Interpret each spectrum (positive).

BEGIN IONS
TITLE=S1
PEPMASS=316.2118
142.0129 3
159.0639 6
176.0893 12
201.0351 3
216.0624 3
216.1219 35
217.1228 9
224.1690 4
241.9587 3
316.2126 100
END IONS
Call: Tentative composition C16H30NO5+. tR 1.9 min.
Annotated peaks: m/z 316.2126 C16H30NO5+ precursor; m/z 216.1219 C10H18NO4+; m/z 159.0639 C7H11O4+; m/z 142.0129 C5H4NO4+

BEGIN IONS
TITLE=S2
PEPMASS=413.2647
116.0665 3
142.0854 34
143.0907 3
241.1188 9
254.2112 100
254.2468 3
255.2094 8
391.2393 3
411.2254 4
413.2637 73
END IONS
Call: Ranked ion formulas (unconfirmed): C21H37N2O6+ (54% of fragment height). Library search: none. tR 2.7 min.

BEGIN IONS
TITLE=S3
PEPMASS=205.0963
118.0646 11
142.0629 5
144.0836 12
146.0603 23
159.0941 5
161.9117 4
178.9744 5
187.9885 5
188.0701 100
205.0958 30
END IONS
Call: [M+H]+ of C11H12N2O2; best candidate, uncertain: Tryptophan, NC(Cc1c[nH]c2ccccc12)C(=O)O. A better scan would help confirm this. tR 1.8 min.
Possible structures for C11H12N2O2 [M+H]+ (probability): Tryptophan, NC(Cc1c[nH]c2ccccc12)C(=O)O, p=0.70; 2-(1H-indol-3-ylmethylamino)acetic acid, O=C(O)CNCc1c[nH]c2ccccc12, p=0.04; not listed, p=0.26
Annotated peaks: m/z 205.0958 C11H13N2O2+ precursor; m/z 188.0701 C11H10NO2+ loss of NH3; m/z 146.0603 C9H8NO+ loss of C2H5NO; m/z 118.0646 C8H8N+ loss of C3H5NO2

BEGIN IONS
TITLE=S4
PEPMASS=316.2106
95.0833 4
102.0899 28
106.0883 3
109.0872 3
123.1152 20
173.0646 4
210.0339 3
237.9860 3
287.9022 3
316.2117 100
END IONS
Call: Tentative composition C16H30NO5+. A better scan would help confirm this. tR 2.0 min.

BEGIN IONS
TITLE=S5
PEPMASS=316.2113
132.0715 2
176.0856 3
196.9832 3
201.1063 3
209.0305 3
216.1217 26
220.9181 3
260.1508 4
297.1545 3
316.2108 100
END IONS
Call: Tentative composition C16H30NO5+. tR 1.9 min.
Possible structures for C16H29NO5 [M+H]+ (probability): COC(=O)CCC(=O)OCCN1C(C)(C)CC(O)CC1(C)C, p=0.38; C=C(CC(=O)OC)OOCCN1C(C)(C)CC(O)CC1(C)C, p=0.11; not listed, p=0.51
Annotated peaks: m/z 316.2108 C16H30NO5+ precursor; m/z 216.1217 C10H18NO4+

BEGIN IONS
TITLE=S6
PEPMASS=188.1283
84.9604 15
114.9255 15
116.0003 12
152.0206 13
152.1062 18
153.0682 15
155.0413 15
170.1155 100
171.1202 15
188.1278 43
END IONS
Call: Ion C9H18NO3+, likely [M+H]+ of C9H17NO3; structure open. tR 2.1 min.

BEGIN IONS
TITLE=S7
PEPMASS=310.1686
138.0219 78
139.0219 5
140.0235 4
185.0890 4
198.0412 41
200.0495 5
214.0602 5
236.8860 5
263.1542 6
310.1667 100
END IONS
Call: Ranked ion formulas (unconfirmed): C13H28NO5S+ (50% of fragment height). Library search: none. tR 2.7 min.

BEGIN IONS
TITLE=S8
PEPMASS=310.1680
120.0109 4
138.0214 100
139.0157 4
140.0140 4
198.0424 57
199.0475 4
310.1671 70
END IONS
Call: Ranked ion formulas (unconfirmed): C13H28NO5S+ (71% of fragment height). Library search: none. tR 2.7 min.

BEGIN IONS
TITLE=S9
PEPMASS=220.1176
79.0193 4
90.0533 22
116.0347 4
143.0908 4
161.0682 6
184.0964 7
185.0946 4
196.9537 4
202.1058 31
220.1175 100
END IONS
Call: Likely pantothenic acid, CC(C)(CO)C(O)C(=O)NCCC(=O)O (C9H17NO5, [M+H]+). A better scan would help confirm this. tR 1.7 min.
Possible structures for C9H17NO5 [M+H]+ (probability): pantothenic acid, CC(C)(CO)C(O)C(=O)NCCC(=O)O, p=0.87; not listed, p=0.13
Annotated peaks: m/z 220.1175 C9H18NO5+ precursor; m/z 202.1058 C9H16NO4+ loss of H2O; m/z 184.0964 C9H14NO3+ loss of 2 H2O; m/z 116.0347 C4H6NO3+ from *C(=O)NCCC(=O)O

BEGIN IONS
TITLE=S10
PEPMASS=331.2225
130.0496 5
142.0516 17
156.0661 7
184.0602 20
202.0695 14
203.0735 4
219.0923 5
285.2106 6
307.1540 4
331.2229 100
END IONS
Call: Ion formula C16H31N2O5+; adduct and structure open. A better scan would help confirm this. tR 2.6 min.

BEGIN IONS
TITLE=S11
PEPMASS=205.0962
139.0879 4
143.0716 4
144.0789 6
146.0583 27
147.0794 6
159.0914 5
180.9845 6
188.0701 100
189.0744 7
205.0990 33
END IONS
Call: [M+H]+ of C11H12N2O2; best candidate, uncertain: Tryptophan, NC(Cc1c[nH]c2ccccc12)C(=O)O. A better scan would help confirm this. tR 1.8 min.
Possible structures for C11H12N2O2 [M+H]+ (probability): Tryptophan, NC(Cc1c[nH]c2ccccc12)C(=O)O, p=0.68; 2-(1H-indol-3-ylmethylamino)acetic acid, O=C(O)CNCc1c[nH]c2ccccc12, p=0.04; not listed, p=0.28
Annotated peaks: m/z 188.0701 C11H10NO2+ loss of NH3; m/z 159.0914 C10H11N2+ loss of CH2O2; m/z 147.0794 C10H11O+ loss of CH2N2O

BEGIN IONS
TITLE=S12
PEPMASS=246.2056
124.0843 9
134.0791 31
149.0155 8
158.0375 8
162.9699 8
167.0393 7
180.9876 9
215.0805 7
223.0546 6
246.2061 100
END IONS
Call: Tentative composition C13H28NO3+. tR 2.7 min.

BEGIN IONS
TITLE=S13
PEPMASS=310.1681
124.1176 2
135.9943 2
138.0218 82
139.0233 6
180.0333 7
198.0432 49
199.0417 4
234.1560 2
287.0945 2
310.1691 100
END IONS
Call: Ranked ion formulas (unconfirmed): C16H25ClN3O+ (52% of fragment height). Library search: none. tR 2.7 min.

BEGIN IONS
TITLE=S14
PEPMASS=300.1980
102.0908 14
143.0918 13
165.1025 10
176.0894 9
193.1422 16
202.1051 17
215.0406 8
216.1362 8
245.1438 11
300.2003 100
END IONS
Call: No confident formula. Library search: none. tR 2.0 min.

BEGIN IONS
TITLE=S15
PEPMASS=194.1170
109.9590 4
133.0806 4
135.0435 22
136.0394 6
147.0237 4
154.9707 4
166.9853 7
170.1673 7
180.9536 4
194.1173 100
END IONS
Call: Ion C11H16NO2+, likely [M+H]+ of C11H15NO2; structure open. tR 1.7 min.

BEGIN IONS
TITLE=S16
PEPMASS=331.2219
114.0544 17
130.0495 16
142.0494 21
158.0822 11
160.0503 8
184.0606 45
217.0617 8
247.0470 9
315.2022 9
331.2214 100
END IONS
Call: Ion formula C16H31N2O5+; adduct and structure open. A better scan would help confirm this. tR 2.7 min.

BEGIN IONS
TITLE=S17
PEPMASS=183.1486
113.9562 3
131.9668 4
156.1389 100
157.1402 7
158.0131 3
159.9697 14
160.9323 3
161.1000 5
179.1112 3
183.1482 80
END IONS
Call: Ion C10H19N2O+, likely [M+H]+ of C10H18N2O; structure open. A better scan would help confirm this. tR 2.5 min.
Annotated peaks: m/z 183.1482 C10H19N2O+ precursor; m/z 156.1389 C9H18NO+ loss of HCN

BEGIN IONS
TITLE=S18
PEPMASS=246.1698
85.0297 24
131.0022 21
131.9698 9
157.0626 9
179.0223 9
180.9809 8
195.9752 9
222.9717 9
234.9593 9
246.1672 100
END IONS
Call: Tentative composition C12H24NO4+. tR 2.0 min.

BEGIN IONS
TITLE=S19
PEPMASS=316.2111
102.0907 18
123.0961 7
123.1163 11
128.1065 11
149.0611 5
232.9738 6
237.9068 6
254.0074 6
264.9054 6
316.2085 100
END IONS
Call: Ion formula C16H30NO5+; adduct and structure open. A better scan would help confirm this. tR 2.0 min.

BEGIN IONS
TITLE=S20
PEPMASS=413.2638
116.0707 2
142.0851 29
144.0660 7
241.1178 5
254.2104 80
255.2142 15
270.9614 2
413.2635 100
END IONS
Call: Ranked ion formulas (unconfirmed): C21H37N2O6+ (58% of fragment height). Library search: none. tR 2.6 min.

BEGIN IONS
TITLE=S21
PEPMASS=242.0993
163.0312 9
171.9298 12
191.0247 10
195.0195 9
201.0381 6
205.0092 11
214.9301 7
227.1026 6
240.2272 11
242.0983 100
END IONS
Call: Ion formula C9H17NNaO5+; adduct and structure open. This ion alone may not settle the call. tR 1.7 min.

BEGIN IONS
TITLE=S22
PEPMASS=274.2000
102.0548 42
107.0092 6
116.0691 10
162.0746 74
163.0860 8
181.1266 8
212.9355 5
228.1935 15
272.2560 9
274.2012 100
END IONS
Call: Ion C14H28NO4+, likely [M+H]+ of C14H27NO4; structure open. tR 2.7 min.
Annotated peaks: m/z 274.2012 C14H28NO4+ precursor; m/z 228.1935 C13H26NO2+ loss of CH2O2; m/z 162.0746 C6H12NO4+; m/z 116.0691 C5H10NO2+; m/z 102.0548 C4H8NO2+

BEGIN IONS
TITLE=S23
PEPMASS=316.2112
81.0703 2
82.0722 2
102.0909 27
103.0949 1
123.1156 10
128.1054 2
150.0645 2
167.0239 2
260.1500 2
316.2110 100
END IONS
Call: Tentative composition C16H30NO5+. A better scan would help confirm this. tR 2.0 min.
Possible structures for C16H29NO5 [M+H]+ (probability): COC(=O)CCC(=O)OCCN1C(C)(C)CC(O)CC1(C)C, p=0.26; not listed, p=0.74
Annotated peaks: m/z 316.2110 C16H30NO5+ precursor; m/z 260.1500 C12H22NO5+ loss of C4H8; m/z 128.1054 C7H14NO+; m/z 123.1156 C9H15+; m/z 102.0909 C5H12NO+; m/z 81.0703 C6H9+

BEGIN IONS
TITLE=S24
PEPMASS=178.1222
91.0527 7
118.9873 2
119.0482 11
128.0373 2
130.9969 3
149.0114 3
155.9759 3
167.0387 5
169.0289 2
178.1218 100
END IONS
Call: Ion formula C11H16NO+; adduct and structure open. tR 1.7 min.

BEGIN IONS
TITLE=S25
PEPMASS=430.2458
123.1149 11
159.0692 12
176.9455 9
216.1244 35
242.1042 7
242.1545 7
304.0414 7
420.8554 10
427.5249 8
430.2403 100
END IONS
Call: Ion formula C21H36NO8+; adduct and structure open. A better scan would help confirm this. tR 2.3 min.

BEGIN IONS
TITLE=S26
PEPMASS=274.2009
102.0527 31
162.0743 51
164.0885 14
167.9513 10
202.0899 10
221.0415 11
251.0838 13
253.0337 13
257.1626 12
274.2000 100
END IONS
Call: Tentative composition C14H28NO4+. Some main peaks are unassigned, so the spectrum may be mixed. tR 2.7 min.

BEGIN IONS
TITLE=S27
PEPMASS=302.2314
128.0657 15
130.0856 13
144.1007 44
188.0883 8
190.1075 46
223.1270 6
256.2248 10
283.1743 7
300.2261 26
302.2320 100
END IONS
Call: Ion C16H32NO4+, likely [M+H]+ of C16H31NO4; structure open. tR 2.9 min.
Annotated peaks: m/z 256.2248 C15H30NO2+ loss of CH2O2; m/z 190.1075 C8H16NO4+; m/z 144.1007 C7H14NO2+; m/z 130.0856 C6H12NO2+

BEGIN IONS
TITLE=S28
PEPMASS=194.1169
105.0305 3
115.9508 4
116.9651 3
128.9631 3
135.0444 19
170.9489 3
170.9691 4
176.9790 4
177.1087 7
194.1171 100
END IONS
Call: Tentative composition C11H16NO2+. tR 1.6 min.

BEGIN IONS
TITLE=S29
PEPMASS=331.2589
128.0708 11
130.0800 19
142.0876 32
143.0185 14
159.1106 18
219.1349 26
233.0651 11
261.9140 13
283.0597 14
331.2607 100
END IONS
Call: No confident formula. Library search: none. tR 2.5 min.

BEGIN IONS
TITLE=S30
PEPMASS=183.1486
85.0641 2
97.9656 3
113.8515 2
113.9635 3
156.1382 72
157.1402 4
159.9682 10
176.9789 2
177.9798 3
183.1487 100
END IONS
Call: Ion C10H19N2O+, likely [M+H]+ of C10H18N2O; structure open. tR 2.5 min.
Annotated peaks: m/z 183.1487 C10H19N2O+ precursor; m/z 156.1382 C9H18NO+ loss of HCN

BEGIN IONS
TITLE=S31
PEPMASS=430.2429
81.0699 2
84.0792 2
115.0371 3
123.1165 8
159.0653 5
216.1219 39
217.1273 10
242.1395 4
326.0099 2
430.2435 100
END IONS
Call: Likely COC(=O)CCC(=O)OCCN1C(C)(C)CC(OC(=O)CCC(=O)OC)CC1(C)C (C21H35NO8, [M+H]+). tR 2.3 min.
Possible structures for C21H35NO8 [M+H]+ (probability): COC(=O)CCC(=O)OCCN1C(C)(C)CC(OC(=O)CCC(=O)OC)CC1(C)C, p=0.75; not listed, p=0.25
Annotated peaks: m/z 430.2435 C21H36NO8+ precursor; m/z 242.1395 C12H20NO4+; m/z 216.1219 C10H18NO4+; m/z 159.0653 C7H11O4+ from *CCOC(=O)CCC(=O)OC; m/z 123.1165 C9H15+; m/z 81.0699 C6H9+

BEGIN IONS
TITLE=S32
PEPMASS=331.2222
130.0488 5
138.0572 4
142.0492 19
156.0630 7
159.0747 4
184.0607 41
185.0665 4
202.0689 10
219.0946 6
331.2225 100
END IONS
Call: Tentative composition C16H31N2O5+. This ion alone may not settle the call. tR 2.6 min.

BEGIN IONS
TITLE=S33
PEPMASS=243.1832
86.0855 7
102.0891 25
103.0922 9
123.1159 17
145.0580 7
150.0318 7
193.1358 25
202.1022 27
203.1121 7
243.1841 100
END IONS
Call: No confident formula. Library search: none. tR 1.8 min.

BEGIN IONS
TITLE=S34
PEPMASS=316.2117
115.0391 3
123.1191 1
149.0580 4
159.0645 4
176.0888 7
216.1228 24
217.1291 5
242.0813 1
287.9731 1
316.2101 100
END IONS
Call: Ion C16H30NO5+, likely [M+H]+ of C16H29NO5; structure open. tR 1.9 min.
Possible structures for C16H29NO5 [M+H]+ (probability): COC(=O)CCC(=O)OCCN1C(C)(C)CC(O)CC1(C)C, p=0.48; C=C(CC(=O)OC)OOCCN1C(C)(C)CC(O)CC1(C)C, p=0.11; not listed, p=0.41
Annotated peaks: m/z 316.2101 C16H30NO5+ precursor; m/z 216.1228 C10H18NO4+; m/z 159.0645 C7H11O4+; m/z 149.0580 C9H9O2+; m/z 115.0391 C5H7O3+

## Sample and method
Organism: Mus musculus
Acquired on: Bruker impact HD (Q-TOF)
Study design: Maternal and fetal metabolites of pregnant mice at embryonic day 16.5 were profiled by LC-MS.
Sample metadata: time: embryonic day 16.5
Study: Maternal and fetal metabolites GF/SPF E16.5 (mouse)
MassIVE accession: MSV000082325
